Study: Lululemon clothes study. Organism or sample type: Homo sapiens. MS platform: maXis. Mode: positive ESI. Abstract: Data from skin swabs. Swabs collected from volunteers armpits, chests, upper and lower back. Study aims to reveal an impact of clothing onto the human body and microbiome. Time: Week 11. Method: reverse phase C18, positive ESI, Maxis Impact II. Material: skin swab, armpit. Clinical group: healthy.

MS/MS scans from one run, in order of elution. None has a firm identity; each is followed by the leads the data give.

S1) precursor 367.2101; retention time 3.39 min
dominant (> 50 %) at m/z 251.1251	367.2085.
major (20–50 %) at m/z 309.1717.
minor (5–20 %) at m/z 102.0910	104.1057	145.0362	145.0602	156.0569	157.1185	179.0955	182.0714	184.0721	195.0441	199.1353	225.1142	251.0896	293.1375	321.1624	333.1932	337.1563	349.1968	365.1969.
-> By mass alone: 104.1057 C5H14NO+. No formula scored well. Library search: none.

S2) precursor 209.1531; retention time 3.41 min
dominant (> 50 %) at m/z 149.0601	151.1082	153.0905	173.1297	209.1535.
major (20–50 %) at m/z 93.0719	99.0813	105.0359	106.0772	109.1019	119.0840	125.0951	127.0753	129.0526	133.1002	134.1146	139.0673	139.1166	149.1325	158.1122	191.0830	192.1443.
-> Tentative composition C13H21O2+. Much of the strong signal is not assigned to this ion.

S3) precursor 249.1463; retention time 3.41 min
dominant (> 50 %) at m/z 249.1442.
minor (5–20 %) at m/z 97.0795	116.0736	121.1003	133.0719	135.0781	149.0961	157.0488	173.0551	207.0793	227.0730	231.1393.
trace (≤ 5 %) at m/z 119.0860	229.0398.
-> Tentative composition C13H22NaO3+. Another ion of the same compound would help confirm this.

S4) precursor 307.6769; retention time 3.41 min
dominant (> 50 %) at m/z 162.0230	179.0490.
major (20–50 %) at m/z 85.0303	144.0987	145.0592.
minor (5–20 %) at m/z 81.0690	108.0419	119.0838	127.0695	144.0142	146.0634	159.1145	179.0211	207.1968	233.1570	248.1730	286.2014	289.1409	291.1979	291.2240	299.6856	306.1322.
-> By mass alone: 85.0303 C4H5O2+. No formula scored well. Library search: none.

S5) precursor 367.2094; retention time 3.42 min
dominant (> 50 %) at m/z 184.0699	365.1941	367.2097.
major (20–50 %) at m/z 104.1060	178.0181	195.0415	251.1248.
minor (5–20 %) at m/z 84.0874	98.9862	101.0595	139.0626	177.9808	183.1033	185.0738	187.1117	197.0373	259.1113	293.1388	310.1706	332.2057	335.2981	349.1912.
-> By mass alone: 104.1060 C5H14NO+. No formula scored well. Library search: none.

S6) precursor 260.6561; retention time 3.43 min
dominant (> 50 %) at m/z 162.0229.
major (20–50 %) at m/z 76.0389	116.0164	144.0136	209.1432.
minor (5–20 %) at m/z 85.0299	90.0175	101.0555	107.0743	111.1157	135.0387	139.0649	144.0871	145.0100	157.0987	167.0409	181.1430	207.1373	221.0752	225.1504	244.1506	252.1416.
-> No formula scored well. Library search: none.

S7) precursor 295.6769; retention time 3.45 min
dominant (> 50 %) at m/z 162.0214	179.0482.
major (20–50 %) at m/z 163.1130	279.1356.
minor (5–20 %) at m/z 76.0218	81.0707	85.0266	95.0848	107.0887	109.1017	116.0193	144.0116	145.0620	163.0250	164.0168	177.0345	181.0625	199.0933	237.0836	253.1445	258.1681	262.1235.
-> By mass alone: 81.0707 C6H9+. No formula scored well. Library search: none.

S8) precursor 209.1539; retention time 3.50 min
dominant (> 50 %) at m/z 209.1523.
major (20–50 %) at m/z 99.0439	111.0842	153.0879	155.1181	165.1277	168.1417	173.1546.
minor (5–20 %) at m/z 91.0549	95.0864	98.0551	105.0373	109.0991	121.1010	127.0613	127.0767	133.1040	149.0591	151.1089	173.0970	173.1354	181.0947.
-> Tentative composition C13H21O2+.

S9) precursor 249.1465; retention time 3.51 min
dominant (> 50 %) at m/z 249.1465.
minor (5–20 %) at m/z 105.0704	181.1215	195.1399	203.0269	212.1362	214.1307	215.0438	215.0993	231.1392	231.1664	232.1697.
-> The ion is C13H22NaO3+. Another ion of the same compound would help confirm this.

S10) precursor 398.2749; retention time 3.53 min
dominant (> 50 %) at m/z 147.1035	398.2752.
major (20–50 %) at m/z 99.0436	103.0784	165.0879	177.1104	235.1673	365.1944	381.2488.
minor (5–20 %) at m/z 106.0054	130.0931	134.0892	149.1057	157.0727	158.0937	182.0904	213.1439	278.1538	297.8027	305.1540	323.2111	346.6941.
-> Neutral losses: NH3 to 381.2488. No formula scored well. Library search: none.

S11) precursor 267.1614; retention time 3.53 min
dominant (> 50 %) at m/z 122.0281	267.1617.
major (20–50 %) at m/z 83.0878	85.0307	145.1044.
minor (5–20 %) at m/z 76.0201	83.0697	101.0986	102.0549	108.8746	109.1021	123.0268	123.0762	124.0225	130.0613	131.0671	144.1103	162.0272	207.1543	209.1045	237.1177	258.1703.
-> Tentative composition C15H23O4+. This scan alone may not settle the call. Much of the strong signal is not assigned to this ion.

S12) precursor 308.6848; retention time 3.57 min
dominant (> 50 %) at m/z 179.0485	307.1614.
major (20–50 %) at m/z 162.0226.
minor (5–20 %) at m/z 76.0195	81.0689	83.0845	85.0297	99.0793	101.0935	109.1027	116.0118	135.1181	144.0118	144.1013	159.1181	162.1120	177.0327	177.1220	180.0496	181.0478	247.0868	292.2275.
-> By mass alone: 85.0297 C4H5O2+, 83.0845 C6H11+. No formula scored well. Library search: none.

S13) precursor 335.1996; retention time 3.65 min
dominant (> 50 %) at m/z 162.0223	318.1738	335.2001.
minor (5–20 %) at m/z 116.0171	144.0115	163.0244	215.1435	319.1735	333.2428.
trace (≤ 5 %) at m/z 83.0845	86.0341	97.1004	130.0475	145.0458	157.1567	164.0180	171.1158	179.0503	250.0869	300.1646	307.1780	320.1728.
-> Tentative composition C15H31N2O4S+.
Peak assignments: 116.0171 C4H6NOS+; 144.0115 C5H6NO2S+; 162.0223 C5H8NO3S+; 164.0180 C8H6NOS+; 318.1738 C15H28NO4S+ loss of NH3; 335.2001 C15H31N2O4S+ (precursor)

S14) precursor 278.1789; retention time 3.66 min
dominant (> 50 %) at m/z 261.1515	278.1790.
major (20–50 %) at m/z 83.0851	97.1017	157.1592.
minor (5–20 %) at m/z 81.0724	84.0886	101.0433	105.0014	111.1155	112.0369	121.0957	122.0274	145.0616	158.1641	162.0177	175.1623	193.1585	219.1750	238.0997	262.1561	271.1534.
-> Likely formula C13H27NO3S ([M+H]+, ion C13H28NO3S+). Likely class: Carboxylic acids and derivatives.
Structure candidates for C13H27NO3S [M+H]+, most likely first: 2-amino-3-(10-hydroxydecylsulfanyl)propanoic acid, NC(CSCCCCCCCCCCO)C(=O)O (45%); CCCCCCCC(CCO)SCC(N)C(=O)O (in silico) (3%); NC(CS)C(=O)OCCCCCCCCCCO (in silico) (3%); not listed (49%)
Peak assignments: 83.0851 C6H11+; 97.1017 C7H13+; 101.0433 C5H9S+; 105.0014 C3H5O2S+; 111.1155 C8H15+; 122.0274 C3H8NO2S+; 157.1592 C10H21O+; 193.1585 C13H21O+ loss of H7NO2S; 261.1515 C13H25O3S+ loss of NH3; 278.1790 C13H28NO3S+ (precursor)

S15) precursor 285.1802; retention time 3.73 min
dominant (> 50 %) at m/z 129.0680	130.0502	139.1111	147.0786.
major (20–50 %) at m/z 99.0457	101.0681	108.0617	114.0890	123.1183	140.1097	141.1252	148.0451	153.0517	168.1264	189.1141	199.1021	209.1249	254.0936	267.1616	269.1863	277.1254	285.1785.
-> Likely formula C14H24N2O4 ([M+H]+, ion C14H25N2O4+). Much of the strong signal is not assigned to this ion.
